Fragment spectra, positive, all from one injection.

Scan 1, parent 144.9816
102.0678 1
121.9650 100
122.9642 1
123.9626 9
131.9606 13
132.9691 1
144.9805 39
Likely inorganic or metal-containing ion. Estimated probability 0.80. Eluted at 10.6 min.

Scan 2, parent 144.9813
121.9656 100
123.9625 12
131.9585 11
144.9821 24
Likely inorganic or metal-containing ion. Estimated probability 0.80. Eluted at 10.6 min.

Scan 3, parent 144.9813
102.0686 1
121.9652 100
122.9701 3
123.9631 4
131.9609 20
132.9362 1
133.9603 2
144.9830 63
Likely inorganic or metal-containing ion. Estimated probability 0.80. Eluted at 10.6 min.

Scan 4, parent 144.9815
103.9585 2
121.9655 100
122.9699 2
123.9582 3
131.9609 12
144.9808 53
Likely inorganic or metal-containing ion. Estimated probability 0.80. Eluted at 10.6 min.

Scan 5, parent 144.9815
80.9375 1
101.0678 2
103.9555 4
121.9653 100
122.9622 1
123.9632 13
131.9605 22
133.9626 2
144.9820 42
Likely inorganic or metal-containing ion. Estimated probability 0.80. Eluted at 10.6 min.

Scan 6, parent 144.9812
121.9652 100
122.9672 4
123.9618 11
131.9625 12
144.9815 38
Likely inorganic or metal-containing ion. Estimated probability 0.80. Eluted at 10.6 min.

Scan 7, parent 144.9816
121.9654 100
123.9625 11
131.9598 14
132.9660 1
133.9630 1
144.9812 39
Likely inorganic or metal-containing ion. Estimated probability 0.80. Eluted at 10.6 min.

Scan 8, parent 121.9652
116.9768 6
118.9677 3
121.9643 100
Likely inorganic or metal-containing ion. This scan alone may not settle the call. Estimated probability 0.61. Eluted at 10.6 min.

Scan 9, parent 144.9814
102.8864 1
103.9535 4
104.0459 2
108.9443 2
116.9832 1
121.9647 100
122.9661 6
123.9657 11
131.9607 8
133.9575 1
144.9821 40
Likely inorganic or metal-containing ion. Estimated probability 0.80. Eluted at 10.6 min.

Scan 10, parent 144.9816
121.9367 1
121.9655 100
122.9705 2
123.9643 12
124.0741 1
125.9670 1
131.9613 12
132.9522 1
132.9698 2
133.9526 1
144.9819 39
Likely inorganic or metal-containing ion. Estimated probability 0.80. Eluted at 10.7 min.

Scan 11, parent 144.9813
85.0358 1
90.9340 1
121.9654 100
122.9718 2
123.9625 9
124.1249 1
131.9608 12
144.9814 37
Likely inorganic or metal-containing ion. Estimated probability 0.80. Eluted at 10.7 min.

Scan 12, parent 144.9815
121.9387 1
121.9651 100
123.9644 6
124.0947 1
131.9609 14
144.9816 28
Likely inorganic or metal-containing ion. Estimated probability 0.80. Eluted at 10.7 min.

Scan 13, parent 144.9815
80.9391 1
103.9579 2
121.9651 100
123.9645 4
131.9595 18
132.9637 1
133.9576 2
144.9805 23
Likely inorganic or metal-containing ion. Estimated probability 0.80. Eluted at 10.7 min.

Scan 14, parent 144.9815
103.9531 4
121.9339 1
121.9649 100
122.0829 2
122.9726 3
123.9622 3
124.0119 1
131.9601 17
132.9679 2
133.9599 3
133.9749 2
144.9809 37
Likely inorganic or metal-containing ion. Estimated probability 0.80. Eluted at 10.7 min.

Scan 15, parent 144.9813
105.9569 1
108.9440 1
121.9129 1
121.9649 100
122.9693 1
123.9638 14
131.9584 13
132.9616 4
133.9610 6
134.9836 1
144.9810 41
Likely inorganic or metal-containing ion. Estimated probability 0.80. Eluted at 10.7 min.

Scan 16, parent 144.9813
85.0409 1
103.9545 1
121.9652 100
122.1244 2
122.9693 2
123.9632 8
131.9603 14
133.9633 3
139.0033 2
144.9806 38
Likely inorganic or metal-containing ion. Estimated probability 0.80. Eluted at 10.7 min.

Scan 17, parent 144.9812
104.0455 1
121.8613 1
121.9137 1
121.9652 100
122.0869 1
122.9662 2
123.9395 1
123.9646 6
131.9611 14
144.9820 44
Likely inorganic or metal-containing ion. Estimated probability 0.80. Eluted at 10.8 min.

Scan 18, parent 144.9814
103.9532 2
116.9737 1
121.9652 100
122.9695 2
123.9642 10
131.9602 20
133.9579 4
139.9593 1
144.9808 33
Likely inorganic or metal-containing ion. Estimated probability 0.80. Eluted at 10.8 min.

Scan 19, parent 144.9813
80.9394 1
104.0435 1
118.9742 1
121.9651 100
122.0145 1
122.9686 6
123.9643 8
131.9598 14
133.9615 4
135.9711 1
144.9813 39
Likely inorganic or metal-containing ion. Estimated probability 0.80. Eluted at 10.8 min.

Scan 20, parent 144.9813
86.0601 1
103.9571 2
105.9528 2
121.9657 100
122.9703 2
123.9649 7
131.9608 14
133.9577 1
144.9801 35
Likely inorganic or metal-containing ion. Estimated probability 0.80. Eluted at 10.8 min.

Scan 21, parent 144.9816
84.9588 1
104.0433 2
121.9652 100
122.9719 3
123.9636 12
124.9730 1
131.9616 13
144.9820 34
Likely inorganic or metal-containing ion. Estimated probability 0.80. Eluted at 10.8 min.

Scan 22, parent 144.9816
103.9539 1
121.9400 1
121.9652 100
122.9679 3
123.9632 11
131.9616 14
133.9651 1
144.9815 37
Likely inorganic or metal-containing ion. Estimated probability 0.80. Eluted at 10.8 min.

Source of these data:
Sample origin: Citrus medica
Mass spectrometer: maXis 4G
Material: leaf
Strain: Citron
Extract: ethanol
Data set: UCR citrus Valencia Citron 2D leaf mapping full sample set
